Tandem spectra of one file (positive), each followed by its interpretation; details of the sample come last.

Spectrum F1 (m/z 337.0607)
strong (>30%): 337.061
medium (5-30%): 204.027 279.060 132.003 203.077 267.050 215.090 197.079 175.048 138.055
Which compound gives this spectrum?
No confident match or formula. Eluted at 37 s.

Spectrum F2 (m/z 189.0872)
strong (>30%): 102.055 [C4H8NO2+ loss of C3H5NO2]
medium (5-30%): 56.050 [C3H6N+ loss of C4H7NO4] 189.087 [precursor] 105.963 58.066 [C3H8N+ loss of C4H5NO4] 146.060 86.096 [C5H12N+ loss of C2HNO4] 103.059 87.045 [C4H7O2+ loss of C3H6N2O2]
weak (<5%): 132.103
What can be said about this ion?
Tentatively 2-[3-(carboxymethyl)imidazolidin-1-yl]acetic acid, O=C(O)CN1CCN(CC(=O)O)C1 (C7H12N2O4, [M+H]+). Class: Carboxylic acids and derivatives. Eluted at 39 s.
Chance of each structure for C7H12N2O4 [M+H]+: 2-[3-(carboxymethyl)imidazolidin-1-yl]acetic acid, O=C(O)CN1CCN(CC(=O)O)C1 (0.59) | other (0.41)

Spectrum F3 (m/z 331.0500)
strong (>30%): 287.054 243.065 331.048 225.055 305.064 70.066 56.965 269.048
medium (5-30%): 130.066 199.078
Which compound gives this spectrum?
Probably not a sample metabolite as such: calcium adduct ion, CaC15H15O6+. This scan alone may not settle the call. Eluted at 42 s.

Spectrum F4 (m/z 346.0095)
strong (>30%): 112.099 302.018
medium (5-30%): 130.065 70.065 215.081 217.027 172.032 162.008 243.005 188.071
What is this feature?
Fragments with one fitting formula: 130.065 C9H8N+, 70.065 C4H8N+. Possible markers: 130.065 (indole methylene), 70.065 (proline immonium). Eluted at 46 s.

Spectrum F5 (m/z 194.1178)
strong (>30%): 121.028 [C7H5O2+ loss of C4H11N] 194.118 [precursor] 135.044 [C8H7O2+ loss of C3H9N] 172.953
medium (5-30%): 70.065 [C4H8N+ loss of C7H8O2] 58.066 [C3H8N+ loss of C8H8O2] 190.965 109.959 170.973 89.060
Which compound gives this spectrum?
Ion formula probably C11H16NO2+. Eluted at 48 s.

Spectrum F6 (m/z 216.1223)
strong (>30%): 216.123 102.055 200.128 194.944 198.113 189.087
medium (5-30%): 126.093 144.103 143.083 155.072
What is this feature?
Ion formula probably C10H18NO4+. The call may need more than this one scan. Eluted at 49 s.

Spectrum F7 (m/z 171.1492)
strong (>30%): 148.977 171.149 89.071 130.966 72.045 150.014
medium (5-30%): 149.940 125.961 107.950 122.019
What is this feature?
Ion formula C9H19N2O+; adduct and structure open. Much of the strong signal is not assigned to this ion. Eluted at 49 s.

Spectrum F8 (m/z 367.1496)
strong (>30%): 188.071 [C11H10NO2+ loss of C6H13NO5] 229.097 [C13H13N2O2+ loss of C4H10O5] 264.988 147.117 [C11H15+] 324.001 144.081 [C10H10N+] 161.132 [C12H17+] 95.085 [C7H11+]
medium (5-30%): 146.060 [C9H8NO+] 156.081 [C11H10N+]
Annotation?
Tentatively Tryptophan 2-C-mannoside, NC(Cc1c(C2OC(CO)C(O)C(O)C2O)[nH]c2ccccc12)C(=O)O (C17H22N2O7, [M+H]+). This scan alone may not settle the call. Eluted at 50 s.
Chance of each structure for C17H22N2O7 [M+H]+: Tryptophan 2-C-mannoside, NC(Cc1c(C2OC(CO)C(O)C(O)C2O)[nH]c2ccccc12)C(=O)O (0.50) | 1-beta-D-Glucopyranosyl-L-tryptophan, NC(Cc1cn(C2OC(CO)C(O)C(O)C2O)c2ccccc12)C(=O)O (0.15) | other (0.35)

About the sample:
Organism: Homo sapiens
Acquired on: Q Exactive
Preparation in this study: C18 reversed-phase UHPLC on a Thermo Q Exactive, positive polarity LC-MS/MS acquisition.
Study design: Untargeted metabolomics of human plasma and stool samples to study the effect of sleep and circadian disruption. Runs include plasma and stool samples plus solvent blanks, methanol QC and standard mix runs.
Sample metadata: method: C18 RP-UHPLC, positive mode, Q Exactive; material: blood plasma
Dataset: ONR HumanStudy
Tags: Sleep
Accession: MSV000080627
